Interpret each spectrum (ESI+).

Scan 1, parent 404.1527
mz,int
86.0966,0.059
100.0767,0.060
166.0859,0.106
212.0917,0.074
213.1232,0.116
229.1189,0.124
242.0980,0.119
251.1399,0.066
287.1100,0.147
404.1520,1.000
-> Low-mass fragments fit 86.0966 C5H12N+. Often a marker: 86.0966 (leucine or isoleucine immonium); isomers are possible. No formula scored well. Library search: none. Observed at 2.3 min.

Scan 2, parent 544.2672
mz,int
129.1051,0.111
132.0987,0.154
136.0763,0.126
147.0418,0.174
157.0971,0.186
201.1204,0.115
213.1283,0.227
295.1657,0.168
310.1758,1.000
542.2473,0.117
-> Low-mass fragments fit 157.0971 C7H13N2O2+. No formula scored well. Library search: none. Observed at 3.4 min.

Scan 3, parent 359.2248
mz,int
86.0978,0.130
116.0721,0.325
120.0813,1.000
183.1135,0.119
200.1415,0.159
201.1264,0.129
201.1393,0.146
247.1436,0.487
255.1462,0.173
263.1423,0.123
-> Low-mass fragments fit 120.0813 C8H10N+. Often a marker: 120.0813 (phenylalanine immonium); isomers are possible. No formula scored well. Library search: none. Observed at 3.4 min.

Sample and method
Organism: Mus musculus
Acquired on: maXis
Preparation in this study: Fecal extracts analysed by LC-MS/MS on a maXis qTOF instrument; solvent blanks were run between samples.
Time: 48 hours
Material: feces
Method: maXis qTOF, LC-MS/MS
Treatment: antibiotics (ampicillin, vancomycin, neomycin, metronidazole) and bile acid gavage
Dataset: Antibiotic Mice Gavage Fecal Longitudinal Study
Tags: Bile Acids, Gavage Mice, Fecal Longitudinal
Accession: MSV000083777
